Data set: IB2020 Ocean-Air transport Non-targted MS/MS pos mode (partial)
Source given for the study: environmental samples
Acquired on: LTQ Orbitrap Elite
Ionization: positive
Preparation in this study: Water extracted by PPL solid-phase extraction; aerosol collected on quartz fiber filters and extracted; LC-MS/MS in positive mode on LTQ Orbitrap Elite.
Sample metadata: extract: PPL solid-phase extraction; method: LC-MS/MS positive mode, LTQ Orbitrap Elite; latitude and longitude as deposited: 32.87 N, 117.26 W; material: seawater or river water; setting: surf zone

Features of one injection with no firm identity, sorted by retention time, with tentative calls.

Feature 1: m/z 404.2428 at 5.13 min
162.1275: 5
163.1352: 9
344.2211: 504 (C21H30NO3+)
345.2244: 91
386.2693: 6
404.2400: 1000 (C23H34NO5+ precursor)
Assignment: Best ion formula, uncertain: C23H34NO5+. (p = 0.68)

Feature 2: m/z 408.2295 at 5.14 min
216.1731: 10
297.0970: 12
354.2422: 60 (C23H32NO2+)
390.2183: 1000 (C23H33ClNO2+)
Assignment: Likely formula C23H34ClNO3 ([M+H]+, ion C23H35ClNO3+). This scan alone may not settle the call. (p = 0.73).
Candidates for C23H34ClNO3 [M+H]+, with the chance of each: Pinnarine, CC1=CCC2CCCC3(CCCC3C(C)C=CC(O)C=C(Cl)CCOC1=O)N2 (0.08); CCCCCC(O)c1ccc(N2CCC(Cl)C2CC=CCCCC(=O)O)cc1 (0.06); none of these (0.86)

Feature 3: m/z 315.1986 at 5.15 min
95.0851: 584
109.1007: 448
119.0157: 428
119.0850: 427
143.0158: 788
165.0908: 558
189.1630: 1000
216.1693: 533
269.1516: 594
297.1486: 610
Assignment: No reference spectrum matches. Formula: undetermined. Low-mass fragments fit 109.1007 C8H13+, 95.0851 C7H11+.

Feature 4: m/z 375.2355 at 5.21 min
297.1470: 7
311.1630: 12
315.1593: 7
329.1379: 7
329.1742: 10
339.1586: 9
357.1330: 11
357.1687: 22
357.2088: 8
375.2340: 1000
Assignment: Ion formula C17H36NaO7+; adduct and structure open. Another ion of the same compound would help confirm this.

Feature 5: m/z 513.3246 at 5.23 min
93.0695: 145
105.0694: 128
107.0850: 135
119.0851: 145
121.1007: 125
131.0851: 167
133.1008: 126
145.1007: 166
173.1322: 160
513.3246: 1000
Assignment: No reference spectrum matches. Ranked ion formulas (unconfirmed): C28H49O6S+ 0.74. The first would be C28H48O6S as [M+H]+. If C28H49O6S+: peaks explained: 173.1322 C13H17+, 145.1007 C11H13+, 133.1008 C10H13+, 131.0851 C10H11+, 121.1007 C9H13+, 119.0851 C9H11+, 107.0850 C8H11+, 105.0694 C8H9+, 93.0695 C7H9+.

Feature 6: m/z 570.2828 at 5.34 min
86.0961: 21
95.0483: 21
104.1064: 131 (C5H14NO+)
110.0959: 335 (C7H12N+)
184.0726: 254 (C5H15NO4P+)
454.2903: 30
472.3041: 1000 (C28H42NO5+)
490.3106: 22
552.3411: 35
570.2750: 130 (C28H45NO9P+ precursor)
Assignment: Best ion formula, uncertain: C28H45NO9P+. This spectrum alone may not be enough to confirm it. (p = 0.57)

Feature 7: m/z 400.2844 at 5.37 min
142.0858: 24
190.1586: 626 (C13H20N+)
204.1751: 20
257.1168: 16
354.1739: 14
368.2206: 44
382.1685: 31
382.2048: 14
382.2727: 24
400.2850: 1000 (C25H38NO3+ precursor)
Assignment: Best ion formula, uncertain: C25H38NO3+. (p = 0.85).
Candidates for C25H37NO3 [M+H]+, with the chance of each: CCCC(CC1(C(=O)NC2CCCCC2Cc2ccccc2)CCCC1)C(=O)O (0.27); none of these (0.73)

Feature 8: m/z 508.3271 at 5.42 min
110.0960: 166 (C7H12N+)
416.3149: 28
434.3253: 183 (C26H44NO4+)
435.3286: 66
472.3045: 125 (C28H42NO5+)
473.3076: 49
490.3150: 872 (C28H44NO6+)
491.3182: 320
492.3211: 32
508.3253: 1000 (C28H46NO7+ precursor)
Assignment: Likely formula C28H45NO7 ([M+H]+, ion C28H46NO7+). (p = 0.82)

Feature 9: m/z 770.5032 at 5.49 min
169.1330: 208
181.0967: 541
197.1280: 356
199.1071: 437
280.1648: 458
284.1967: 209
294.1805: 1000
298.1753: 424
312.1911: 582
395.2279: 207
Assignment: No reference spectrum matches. Formula: undetermined. Low-mass fragments fit 169.1330 C9H17N2O+.

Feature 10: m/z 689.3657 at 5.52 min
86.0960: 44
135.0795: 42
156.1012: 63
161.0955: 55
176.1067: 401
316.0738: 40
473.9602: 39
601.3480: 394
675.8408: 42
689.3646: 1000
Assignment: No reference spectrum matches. Formula: undetermined. Low-mass fragments fit 156.1012 C8H14NO2+, 135.0795 C9H11O+, 86.0960 C5H12N+.

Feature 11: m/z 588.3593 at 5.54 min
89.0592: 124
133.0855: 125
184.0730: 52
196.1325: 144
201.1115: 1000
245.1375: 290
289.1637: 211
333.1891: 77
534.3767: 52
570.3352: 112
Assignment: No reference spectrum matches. Formula: undetermined. Low-mass fragments fit 133.0855 C6H13O3+, 89.0592 C4H9O2+.

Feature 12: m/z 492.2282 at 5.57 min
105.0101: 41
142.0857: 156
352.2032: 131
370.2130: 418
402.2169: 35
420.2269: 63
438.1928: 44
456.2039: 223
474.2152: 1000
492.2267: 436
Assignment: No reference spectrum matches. Formula: undetermined. Precursor loses H2O to 474.2152. Low-mass fragments fit 142.0857 C7H12NO2+.

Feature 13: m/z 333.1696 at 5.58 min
269.1539: 56
273.1470: 49 (C17H21O3+)
277.1060: 139 (C15H17O5+)
287.1645: 84
291.1575: 42 (C17H23O4+)
297.1482: 53 (C19H21O3+)
301.1177: 74
315.1239: 41
315.1580: 257 (C19H23O4+)
333.1687: 1000 (C19H25O5+ precursor)
Assignment: Likely formula C19H24O5 ([M+H]+, ion C19H25O5+). (p = 0.79)

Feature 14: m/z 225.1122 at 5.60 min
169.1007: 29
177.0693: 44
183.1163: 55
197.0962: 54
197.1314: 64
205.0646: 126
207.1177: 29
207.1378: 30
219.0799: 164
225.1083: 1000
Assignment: Ion formula C12H17O4+; adduct and structure open. This scan alone may not settle the call.

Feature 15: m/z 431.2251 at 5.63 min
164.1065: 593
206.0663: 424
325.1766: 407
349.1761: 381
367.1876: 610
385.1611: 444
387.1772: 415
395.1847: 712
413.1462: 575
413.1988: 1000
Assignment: Best ion formula, uncertain: C19H36NaO9+. Another ion of the same compound would help confirm this.

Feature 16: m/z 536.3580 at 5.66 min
414.1631: 9
482.3241: 10 (C30H44NO4+)
500.1547: 6
500.3361: 34 (C30H46NO5+)
501.3393: 11
518.1661: 16
518.3460: 177 (C30H48NO6+)
519.1699: 8
519.3496: 55
536.3564: 1000 (C30H50NO7+ precursor)
Assignment: Best ion formula, uncertain: C30H50NO7+. (p = 0.83)

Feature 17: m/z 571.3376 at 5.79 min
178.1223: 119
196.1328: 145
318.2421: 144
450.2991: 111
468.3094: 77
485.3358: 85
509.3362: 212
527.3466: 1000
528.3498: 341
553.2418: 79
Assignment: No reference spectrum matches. Formula: undetermined. Precursor loses CO2 to 527.3466.

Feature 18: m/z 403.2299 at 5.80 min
331.2083: 281 (C15H32NaO6+)
332.2119: 39
403.2289: 1000 (C18H36NaO8+ precursor)
Assignment: Likely formula C18H36O8 ([M+Na]+, ion C18H36NaO8+). (p = 0.85).
Candidates for C18H36O8 [M+Na]+, with the chance of each: CC(O)COC(C)COC(C)COC(C)COC(C)COCCC(=O)O (0.30); CCC(C)COCCOCCOCCOCCOCCOCCC(=O)O (0.12); CC(O)COC(C)COC(C)COC(C)COC(C)COC(C)C(=O)O (in silico) (0.03); none of these (0.55)

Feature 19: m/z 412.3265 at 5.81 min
59.0488: 715 (C3H7O+)
117.0906: 1000 (C6H13O2+)
175.1322: 370 (C9H19O3+)
258.1844: 211
331.1526: 149
338.1861: 219
374.1616: 284
376.1599: 327
394.1695: 170
394.2747: 241
Assignment: Best ion formula, uncertain: C20H46NO7+. (p = 0.57)

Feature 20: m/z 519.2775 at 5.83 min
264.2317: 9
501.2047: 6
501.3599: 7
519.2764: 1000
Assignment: Best ion formula, uncertain: C23H44NaO11+. Another ion of the same compound would help confirm this.

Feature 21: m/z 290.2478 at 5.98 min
138.1273: 105 (C9H16N+)
262.2144: 6
272.1619: 5
272.1989: 7
290.2469: 1000 (C19H32NO+ precursor)
Assignment: Likely formula C19H31NO ([M+H]+, ion C19H32NO+). (p = 0.70)

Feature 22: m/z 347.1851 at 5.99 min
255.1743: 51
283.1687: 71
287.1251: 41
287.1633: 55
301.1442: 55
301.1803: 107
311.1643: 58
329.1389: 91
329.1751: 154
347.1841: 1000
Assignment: Likely formula C20H26O5 ([M+H]+, ion C20H27O5+).

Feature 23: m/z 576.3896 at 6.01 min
114.0545: 99 (C5H8NO2+)
132.0650: 66 (C5H10NO3+)
166.1221: 538 (C10H16NO+)
167.1256: 48
490.3147: 82 (C28H44NO6+)
540.3671: 95 (C33H50NO5+)
541.3702: 55
558.3768: 1000 (C33H52NO6+)
559.3801: 519
576.3880: 314 (C33H54NO7+ precursor)
Assignment: Best ion formula, uncertain: C33H54NO7+. (p = 0.76)

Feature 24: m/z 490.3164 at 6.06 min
110.0960: 558 (C7H12N+)
111.0992: 37
416.3149: 139 (C26H42NO3+)
417.3185: 35
444.3082: 14
454.2943: 24 (C28H40NO4+)
462.3197: 30 (C27H44NO5+)
472.3046: 575 (C28H42NO5+)
473.3078: 180
490.3148: 1000 (C28H44NO6+ precursor)
Assignment: Best ion formula, uncertain: C28H44NO6+. (p = 0.62).
Candidates for C28H43NO6 [M+H]+, with the chance of each: Borrelidin, CC1CC(C)CC(C)C(O)C(C#N)=CC=CCC(C2CCCC2C(=O)O)OC(=O)CC(O)C(C)C1 (0.18); none of these (0.82)

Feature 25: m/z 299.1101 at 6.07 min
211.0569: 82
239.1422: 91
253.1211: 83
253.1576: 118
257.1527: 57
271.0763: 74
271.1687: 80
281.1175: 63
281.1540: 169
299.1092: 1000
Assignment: Probably not a sample metabolite as such: calcium adduct ion, CaC12H23N2O2S+. (p = 0.62)

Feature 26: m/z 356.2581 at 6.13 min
145.1012: 15 (C11H13+)
148.1111: 21 (C10H14N+)
185.1329: 14
309.2211: 17 (C22H29O+)
325.2143: 16 (C22H29O2+)
327.2307: 140 (C22H31O2+)
338.1834: 21
338.2481: 22
339.2311: 20 (C23H31O2+)
356.2573: 1000 (C23H34NO2+ precursor)
Assignment: Likely formula C23H33NO2 ([M+H]+, ion C23H34NO2+). (p = 0.81)

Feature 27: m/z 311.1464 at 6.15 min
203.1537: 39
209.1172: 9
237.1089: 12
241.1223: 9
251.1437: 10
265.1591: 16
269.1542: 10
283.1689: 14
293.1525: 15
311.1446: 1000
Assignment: Best ion formula, uncertain: C14H24NaO6+. Another ion of the same compound would help confirm this.

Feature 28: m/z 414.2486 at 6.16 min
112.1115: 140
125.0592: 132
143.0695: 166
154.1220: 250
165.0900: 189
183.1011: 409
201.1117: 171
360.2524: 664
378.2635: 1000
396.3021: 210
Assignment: Best ion formula, uncertain: C21H36NO7+. This scan alone may not settle the call.

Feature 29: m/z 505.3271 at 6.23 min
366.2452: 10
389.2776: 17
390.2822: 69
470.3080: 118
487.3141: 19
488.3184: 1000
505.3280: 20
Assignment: Ion formula C28H45N2O6+; adduct and structure open. This scan alone may not settle the call. Much of the strong signal is not assigned to this ion.

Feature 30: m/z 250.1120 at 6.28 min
69.0695: 29
182.0489: 1000 (C6H8N5S+ from *Nc1nc(SC)nc2nc[nH]c12)
194.0489: 140 (C7H8N5S+ from *CNc1nc(SC)nc2nc[nH]c12)
198.0392: 21
250.1110: 880 (C11H16N5S+ precursor)
Assignment: Likely N-(3-methylbut-2-enyl)-2-methylsulfanyl-7H-purin-6-amine, CSc1nc(NCC=C(C)C)c2[nH]cnc2n1 (C11H15N5S, [M+H]+). (p = 0.74).
Candidates for C11H15N5S [M+H]+, with the chance of each: N-(3-methylbut-2-enyl)-2-methylsulfanyl-7H-purin-6-amine, CSc1nc(NCC=C(C)C)c2[nH]cnc2n1 (0.74); none of these (0.26)
